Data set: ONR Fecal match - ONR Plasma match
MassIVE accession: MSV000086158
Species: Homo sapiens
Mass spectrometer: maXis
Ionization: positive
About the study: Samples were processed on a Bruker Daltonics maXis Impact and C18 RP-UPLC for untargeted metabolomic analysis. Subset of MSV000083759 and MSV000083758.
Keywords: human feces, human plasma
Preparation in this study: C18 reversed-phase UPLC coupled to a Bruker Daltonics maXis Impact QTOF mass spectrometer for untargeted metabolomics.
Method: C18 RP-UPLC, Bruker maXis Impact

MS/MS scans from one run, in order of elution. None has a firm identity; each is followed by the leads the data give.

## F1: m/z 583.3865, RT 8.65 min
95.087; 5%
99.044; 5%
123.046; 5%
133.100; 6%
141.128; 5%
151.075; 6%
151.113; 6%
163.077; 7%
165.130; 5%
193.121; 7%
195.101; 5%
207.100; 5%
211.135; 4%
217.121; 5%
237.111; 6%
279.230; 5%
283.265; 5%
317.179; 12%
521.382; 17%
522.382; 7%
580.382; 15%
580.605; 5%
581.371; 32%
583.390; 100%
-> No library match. No formula scored well. By mass alone: 151.113 C10H15O+, 123.046 C7H7O2+.

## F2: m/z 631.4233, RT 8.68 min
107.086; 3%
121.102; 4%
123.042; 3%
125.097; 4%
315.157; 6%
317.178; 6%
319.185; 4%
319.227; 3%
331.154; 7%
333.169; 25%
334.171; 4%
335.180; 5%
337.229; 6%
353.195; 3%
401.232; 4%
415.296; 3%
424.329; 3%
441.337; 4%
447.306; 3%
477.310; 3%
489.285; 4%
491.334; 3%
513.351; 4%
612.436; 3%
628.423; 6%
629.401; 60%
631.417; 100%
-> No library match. No formula scored well. By mass alone: 121.102 C9H13+, 107.086 C8H11+.

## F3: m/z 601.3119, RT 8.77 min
91.057; 2%
159.016; 2%
179.070; 17%
193.127; 2%
215.040; 3%
259.034; 14% (C8H13NaO6P+)
260.039; 3%
301.143; 4%
315.099; 40%
316.101; 6%
371.119; 3%
427.360; 7%
428.356; 4%
443.186; 8% (C19H33NaO8P+)
445.197; 3%
471.175; 11% (C20H33NaO9P+)
499.247; 12%
500.245; 4%
501.260; 5%
502.285; 2%
527.240; 14% (C24H41NaO9P+ loss of C4H10O)
528.235; 2%
545.253; 19% (C24H43NaO10P+ loss of C4H8)
546.258; 3%
598.390; 3%
599.363; 5%
599.422; 7%
601.313; 100% (C28H51NaO10P+ precursor)
-> Ion C28H51NaO10P+, likely [M+Na]+ of C28H51O10P; structure open. (p = 0.81)

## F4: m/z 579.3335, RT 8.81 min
119.086; 6% (C9H11+)
134.981; 4%
152.995; 6% (C3H6O5P+)
162.979; 12% (C4H4O5P+)
180.990; 50% (C4H6O6P+)
181.996; 5%
195.099; 4%
199.003; 8%
216.989; 9% (C7H6O6P+)
219.008; 8%
235.001; 35% (C7H8O7P+)
237.053; 13% (C8H14O6P+)
244.985; 18% (C8H6O7P+)
245.988; 7%
262.997; 100%
263.999; 14%
267.118; 7% (C21H15+)
279.155; 7%
313.274; 6% (C19H37O3+)
319.059; 22%
323.151; 5%
375.130; 4%
393.142; 6%
449.194; 7% (C20H34O9P+)
576.395; 14%
577.412; 89%
-> Ion C28H52O10P+, likely [M+H]+ of C28H51O10P; structure open. This ion alone may not settle the call. (p = 0.76)

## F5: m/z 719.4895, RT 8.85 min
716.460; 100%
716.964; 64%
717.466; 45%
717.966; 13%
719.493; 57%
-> Ion formula probably C36H72NaO12+. Some main peaks are unassigned, so the spectrum may be mixed.

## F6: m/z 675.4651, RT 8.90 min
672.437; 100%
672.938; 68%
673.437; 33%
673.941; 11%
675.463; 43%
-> Ion formula probably C34H68NaO11+.

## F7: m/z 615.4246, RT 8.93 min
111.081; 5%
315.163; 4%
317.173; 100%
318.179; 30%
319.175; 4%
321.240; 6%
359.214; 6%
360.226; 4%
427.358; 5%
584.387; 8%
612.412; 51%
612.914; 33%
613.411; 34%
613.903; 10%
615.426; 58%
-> Ion formula probably C35H60NaO7+.

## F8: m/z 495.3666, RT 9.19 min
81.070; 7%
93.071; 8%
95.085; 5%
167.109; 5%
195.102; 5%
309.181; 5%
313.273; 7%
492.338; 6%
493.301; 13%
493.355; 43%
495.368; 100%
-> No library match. No formula scored well. By mass alone: 95.085 C7H11+, 93.071 C7H9+, 81.070 C6H9+.

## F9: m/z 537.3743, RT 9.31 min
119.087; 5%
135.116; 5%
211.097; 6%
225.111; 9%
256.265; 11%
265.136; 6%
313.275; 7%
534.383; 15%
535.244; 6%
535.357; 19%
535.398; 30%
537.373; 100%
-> Ion formula probably C29H54NaO7+. A better scan would help confirm this.

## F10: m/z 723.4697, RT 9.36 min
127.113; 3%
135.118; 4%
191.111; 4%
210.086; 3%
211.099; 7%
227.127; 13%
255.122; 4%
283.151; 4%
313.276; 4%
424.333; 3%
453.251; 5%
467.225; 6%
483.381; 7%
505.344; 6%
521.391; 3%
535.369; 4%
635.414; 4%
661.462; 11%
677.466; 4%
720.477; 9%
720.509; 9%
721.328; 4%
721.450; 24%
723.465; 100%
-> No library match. No formula scored well. Losses from the precursor: CH2O2 to 677.466. By mass alone: 135.118 C10H15+, 127.113 C8H15O+.

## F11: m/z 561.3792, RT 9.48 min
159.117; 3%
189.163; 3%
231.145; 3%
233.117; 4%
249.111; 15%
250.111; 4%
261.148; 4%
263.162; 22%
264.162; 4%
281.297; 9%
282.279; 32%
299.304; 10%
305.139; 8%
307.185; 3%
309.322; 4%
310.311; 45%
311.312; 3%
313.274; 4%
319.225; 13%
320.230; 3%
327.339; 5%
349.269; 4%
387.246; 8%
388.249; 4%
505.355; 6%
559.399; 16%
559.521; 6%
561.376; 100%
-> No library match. No formula scored well. By mass alone: 159.117 C12H15+.

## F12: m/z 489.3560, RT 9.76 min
90.980; 5% (C3NaO2+)
184.892; 15%
233.117; 100%
235.131; 10% (C12H20NaO3+)
242.847; 4%
487.325; 7%
487.367; 9%
489.351; 31% (C28H50NaO5+ precursor)
-> Ion C28H50NaO5+, likely [M+Na]+ of C28H50O5; structure open. A better scan would help confirm this. (p = 0.92)

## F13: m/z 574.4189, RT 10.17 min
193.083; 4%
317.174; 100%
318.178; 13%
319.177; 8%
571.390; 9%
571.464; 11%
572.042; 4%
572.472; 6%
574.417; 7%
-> Ion C33H58NaO6+, likely [M+Na]+ of C33H58O6; structure open. The selected precursor is its M+1 isotope peak. (p = 0.75)

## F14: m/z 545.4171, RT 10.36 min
184.890; 5%
261.147; 100% (C14H22NaO3+)
262.151; 28%
298.348; 4%
543.357; 4%
543.405; 5%
545.416; 71% (C32H58NaO5+ precursor)
-> Ion C32H58NaO5+, likely [M+Na]+ of C32H58O5; structure open. (p = 0.87).
Structure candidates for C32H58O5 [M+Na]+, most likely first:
CCCCCCCCCCCCCCCCCC(=O)OC1CCC(C)C23OC(C)C(CC(O)C12C)C3O (in silico) (0.04)
CCCCCCCCCCCCCCCCCC(=O)OC1CCC(O)C2CC(=O)OC(C)CCCCC12 (in silico) (0.03)
CCCCCCCCCCCCCCCCCOC1OC2OC3(C)CCC4C(C)CCC(C1C)C24OO3 (in silico) (0.03)
other (0.90)

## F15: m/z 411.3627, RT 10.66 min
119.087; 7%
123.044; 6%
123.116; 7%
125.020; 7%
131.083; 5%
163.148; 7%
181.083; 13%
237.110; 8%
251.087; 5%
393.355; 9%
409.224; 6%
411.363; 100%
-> Ion formula probably C29H47O+.

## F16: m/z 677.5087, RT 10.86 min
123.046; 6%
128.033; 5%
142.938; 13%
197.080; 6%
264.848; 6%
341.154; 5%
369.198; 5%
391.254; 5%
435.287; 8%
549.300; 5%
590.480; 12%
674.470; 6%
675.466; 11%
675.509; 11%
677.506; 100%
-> Ion formula C37H70N2NaO7+; adduct and structure open. A better scan would help confirm this.

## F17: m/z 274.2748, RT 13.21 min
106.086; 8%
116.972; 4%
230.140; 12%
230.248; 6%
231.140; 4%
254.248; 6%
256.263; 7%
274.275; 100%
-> Ion C16H36NO2+, likely [M+H]+ of C16H35NO2; structure open.
